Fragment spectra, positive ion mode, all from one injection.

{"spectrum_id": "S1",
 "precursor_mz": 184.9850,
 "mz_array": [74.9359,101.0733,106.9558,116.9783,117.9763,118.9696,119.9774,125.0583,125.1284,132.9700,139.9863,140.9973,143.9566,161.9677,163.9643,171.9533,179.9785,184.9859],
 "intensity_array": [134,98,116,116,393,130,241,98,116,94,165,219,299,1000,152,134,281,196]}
Reads as inorganic or metal-containing ion. Observed at 844 s.

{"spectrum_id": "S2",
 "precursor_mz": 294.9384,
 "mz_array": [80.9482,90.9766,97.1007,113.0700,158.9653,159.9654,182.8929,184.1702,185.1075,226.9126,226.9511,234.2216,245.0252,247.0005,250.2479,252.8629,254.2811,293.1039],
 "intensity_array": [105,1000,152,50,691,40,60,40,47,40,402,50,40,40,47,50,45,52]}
Reads as inorganic or metal-containing ion. Observed at 844 s.

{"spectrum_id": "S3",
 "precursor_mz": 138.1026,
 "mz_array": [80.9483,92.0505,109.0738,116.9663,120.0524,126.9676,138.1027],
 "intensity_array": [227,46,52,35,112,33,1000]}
Best ion formula, uncertain: C7H12N3+. This scan alone may not settle the call. Observed at 844 s.

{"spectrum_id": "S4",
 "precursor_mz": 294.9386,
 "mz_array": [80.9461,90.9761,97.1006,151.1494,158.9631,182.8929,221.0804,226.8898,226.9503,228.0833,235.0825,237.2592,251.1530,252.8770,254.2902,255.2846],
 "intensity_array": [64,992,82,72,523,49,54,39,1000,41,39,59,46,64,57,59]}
Reads as inorganic or metal-containing ion. Observed at 845 s.

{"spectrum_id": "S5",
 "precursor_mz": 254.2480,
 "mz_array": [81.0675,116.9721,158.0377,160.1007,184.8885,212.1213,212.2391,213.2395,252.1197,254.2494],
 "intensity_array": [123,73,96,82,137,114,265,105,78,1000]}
Best ion formula, uncertain: C16H32NO+. Observed at 845 s.

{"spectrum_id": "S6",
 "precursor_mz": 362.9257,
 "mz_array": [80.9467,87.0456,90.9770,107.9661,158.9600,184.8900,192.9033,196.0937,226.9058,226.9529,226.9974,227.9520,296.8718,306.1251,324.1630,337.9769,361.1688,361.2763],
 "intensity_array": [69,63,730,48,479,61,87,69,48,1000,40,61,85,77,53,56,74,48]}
Reads as inorganic or metal-containing ion. Observed at 846 s.

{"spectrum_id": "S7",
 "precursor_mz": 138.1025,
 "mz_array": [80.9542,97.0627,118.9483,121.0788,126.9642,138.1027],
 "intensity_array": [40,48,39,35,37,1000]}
Likely formula C7H11N3 ([M+H]+, ion C7H12N3+). Observed at 847 s.

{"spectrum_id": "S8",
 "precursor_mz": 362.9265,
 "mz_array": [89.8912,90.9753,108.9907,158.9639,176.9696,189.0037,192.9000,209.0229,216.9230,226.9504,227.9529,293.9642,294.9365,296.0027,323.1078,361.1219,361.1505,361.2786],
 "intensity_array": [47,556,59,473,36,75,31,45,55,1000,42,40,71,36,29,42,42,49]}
Reads as inorganic or metal-containing ion. Observed at 847 s.

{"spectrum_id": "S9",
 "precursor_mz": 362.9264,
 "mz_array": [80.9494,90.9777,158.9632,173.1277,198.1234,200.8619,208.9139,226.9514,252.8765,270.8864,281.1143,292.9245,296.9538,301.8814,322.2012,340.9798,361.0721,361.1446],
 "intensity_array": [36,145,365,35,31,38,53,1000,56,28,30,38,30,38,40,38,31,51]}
Reads as inorganic or metal-containing ion. Observed at 848 s.

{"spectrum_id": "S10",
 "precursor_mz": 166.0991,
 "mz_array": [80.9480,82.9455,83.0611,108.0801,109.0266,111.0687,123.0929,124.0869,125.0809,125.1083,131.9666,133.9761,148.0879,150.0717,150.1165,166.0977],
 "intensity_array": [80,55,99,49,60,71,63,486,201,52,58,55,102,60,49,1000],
 "ann": ["","","C4H7N2+ (loss of C4H5NO)","C7H10N+ (loss of CH2N2O)","","","C7H11N2+ (loss of HNCO)","C6H10N3+ (loss of C2H2O)","","","","","C8H10N3+ (loss of H2O)","","","precursor"]}
Best ion formula, uncertain: C8H12N3O+. This scan alone may not settle the call. Observed at 849 s.

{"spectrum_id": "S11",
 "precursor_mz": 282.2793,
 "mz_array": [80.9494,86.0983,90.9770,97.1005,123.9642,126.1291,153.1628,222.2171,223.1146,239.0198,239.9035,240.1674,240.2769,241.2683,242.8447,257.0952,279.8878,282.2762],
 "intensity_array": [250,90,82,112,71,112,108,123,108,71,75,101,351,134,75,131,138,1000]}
Best ion formula, uncertain: C18H36NO+. Observed at 850 s.

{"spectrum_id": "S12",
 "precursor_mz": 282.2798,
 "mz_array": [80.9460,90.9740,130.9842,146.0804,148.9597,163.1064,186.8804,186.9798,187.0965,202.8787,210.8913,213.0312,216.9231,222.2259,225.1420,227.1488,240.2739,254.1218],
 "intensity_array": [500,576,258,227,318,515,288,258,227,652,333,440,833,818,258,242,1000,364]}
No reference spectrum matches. Formula: undetermined. Observed at 851 s.

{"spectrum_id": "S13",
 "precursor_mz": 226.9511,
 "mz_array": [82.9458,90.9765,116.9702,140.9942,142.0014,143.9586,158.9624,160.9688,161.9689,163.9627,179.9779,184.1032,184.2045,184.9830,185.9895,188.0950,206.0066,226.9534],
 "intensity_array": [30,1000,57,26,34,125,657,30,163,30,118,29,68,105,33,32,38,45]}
Reads as inorganic or metal-containing ion. Observed at 852 s.

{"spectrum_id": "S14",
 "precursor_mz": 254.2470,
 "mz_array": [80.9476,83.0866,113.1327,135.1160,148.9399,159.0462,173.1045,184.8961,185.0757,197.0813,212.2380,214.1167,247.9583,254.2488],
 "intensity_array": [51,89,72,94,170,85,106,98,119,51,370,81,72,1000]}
Best ion formula, uncertain: C16H32NO+. This scan alone may not settle the call. Observed at 854 s.

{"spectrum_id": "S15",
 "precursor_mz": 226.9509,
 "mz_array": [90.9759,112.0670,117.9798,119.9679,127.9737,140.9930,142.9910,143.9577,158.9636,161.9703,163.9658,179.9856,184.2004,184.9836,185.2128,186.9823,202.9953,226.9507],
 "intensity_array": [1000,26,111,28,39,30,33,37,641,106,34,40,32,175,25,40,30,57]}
Reads as inorganic or metal-containing ion. Observed at 854 s.

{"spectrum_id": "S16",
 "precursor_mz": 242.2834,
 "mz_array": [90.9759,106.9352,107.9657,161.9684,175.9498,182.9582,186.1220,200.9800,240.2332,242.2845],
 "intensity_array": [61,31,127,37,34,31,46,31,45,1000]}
Best ion formula, uncertain: C16H36N+. Observed at 855 s.

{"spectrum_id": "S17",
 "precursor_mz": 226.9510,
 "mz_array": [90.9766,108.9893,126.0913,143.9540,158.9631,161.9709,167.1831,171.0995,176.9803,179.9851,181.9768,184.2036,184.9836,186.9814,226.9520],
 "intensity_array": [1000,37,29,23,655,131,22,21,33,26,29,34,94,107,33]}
Reads as inorganic or metal-containing ion. Observed at 855 s.

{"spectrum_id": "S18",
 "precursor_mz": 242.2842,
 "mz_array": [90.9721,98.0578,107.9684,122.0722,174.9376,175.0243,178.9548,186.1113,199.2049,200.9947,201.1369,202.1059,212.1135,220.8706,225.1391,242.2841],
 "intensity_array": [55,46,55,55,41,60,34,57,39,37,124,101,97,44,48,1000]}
Best ion formula, uncertain: C16H36N+. Observed at 856 s.

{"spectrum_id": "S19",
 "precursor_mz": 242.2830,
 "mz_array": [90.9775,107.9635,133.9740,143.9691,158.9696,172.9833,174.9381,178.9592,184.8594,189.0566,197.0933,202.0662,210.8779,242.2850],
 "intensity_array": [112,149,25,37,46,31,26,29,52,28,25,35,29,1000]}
Best ion formula, uncertain: C16H36N+. This scan alone may not settle the call. Observed at 856 s.

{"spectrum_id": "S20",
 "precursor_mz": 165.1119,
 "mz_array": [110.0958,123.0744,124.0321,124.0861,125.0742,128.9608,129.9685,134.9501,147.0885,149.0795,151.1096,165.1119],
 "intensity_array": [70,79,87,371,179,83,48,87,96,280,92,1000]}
Best ion formula, uncertain: C8H13N4+. This scan alone may not settle the call. Observed at 858 s.

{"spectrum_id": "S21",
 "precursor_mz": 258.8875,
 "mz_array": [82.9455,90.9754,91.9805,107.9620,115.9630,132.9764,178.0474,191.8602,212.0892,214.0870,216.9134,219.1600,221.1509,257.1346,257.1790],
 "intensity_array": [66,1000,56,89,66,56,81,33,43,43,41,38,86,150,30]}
Reads as salt cluster ion (CH5O4Cl2Na3K+). This scan alone may not settle the call. Observed at 858 s.

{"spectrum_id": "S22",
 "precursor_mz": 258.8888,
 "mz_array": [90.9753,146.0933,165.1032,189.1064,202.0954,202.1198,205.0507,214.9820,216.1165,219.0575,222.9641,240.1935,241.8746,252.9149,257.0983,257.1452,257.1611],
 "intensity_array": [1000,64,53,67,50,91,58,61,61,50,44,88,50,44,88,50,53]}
Reads as salt cluster ion (CH5O4Cl2Na3K+). This scan alone may not settle the call. Observed at 859 s.

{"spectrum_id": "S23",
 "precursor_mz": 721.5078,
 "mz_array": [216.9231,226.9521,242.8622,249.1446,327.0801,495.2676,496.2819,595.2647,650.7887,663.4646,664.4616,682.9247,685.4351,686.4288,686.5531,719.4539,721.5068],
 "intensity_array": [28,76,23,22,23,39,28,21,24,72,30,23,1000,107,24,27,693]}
Best ion formula, uncertain: C44H70N2O4P+. Another ion of the same compound would help confirm this. Some main peaks are unassigned, so the spectrum may be mixed. Observed at 860 s.

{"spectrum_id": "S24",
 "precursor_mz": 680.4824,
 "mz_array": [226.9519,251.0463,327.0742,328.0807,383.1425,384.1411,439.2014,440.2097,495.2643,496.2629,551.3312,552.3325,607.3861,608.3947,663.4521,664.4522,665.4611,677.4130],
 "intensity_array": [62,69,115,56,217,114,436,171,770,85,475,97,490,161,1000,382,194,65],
 "ann": ["","C12H12O4P+","","","C22H24O4P+","","C26H32O4P+","","C30H40O4P+","C29H39NO4P+","C34H48O4P+","","C38H56O4P+ (loss of C4H11N)","","C42H64O4P+ (loss of NH3)","C41H63NO4P+ (loss of CH4)","",""]}
Best ion formula, uncertain: C42H67NO4P+. Observed at 860 s.

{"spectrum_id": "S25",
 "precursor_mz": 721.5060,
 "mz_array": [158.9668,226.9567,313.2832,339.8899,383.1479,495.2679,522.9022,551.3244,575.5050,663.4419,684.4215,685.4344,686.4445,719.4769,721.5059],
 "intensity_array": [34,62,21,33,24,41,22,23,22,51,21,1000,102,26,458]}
Best ion formula, uncertain: C44H70N2O4P+. Another ion of the same compound would help confirm this. Some main peaks are unassigned, so the spectrum may be mixed. Observed at 861 s.

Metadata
Species: Citrus sinensis
Instrument: maXis 4G
Study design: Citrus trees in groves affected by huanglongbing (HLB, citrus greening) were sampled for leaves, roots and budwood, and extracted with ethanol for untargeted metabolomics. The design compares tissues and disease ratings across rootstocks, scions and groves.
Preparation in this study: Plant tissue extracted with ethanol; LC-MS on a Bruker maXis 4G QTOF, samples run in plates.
Hlb disease rating: 4
Health: Sick
Material: Leaf
Genotype: rootstock: Sour Orange
Strain: Parson Brown
Title: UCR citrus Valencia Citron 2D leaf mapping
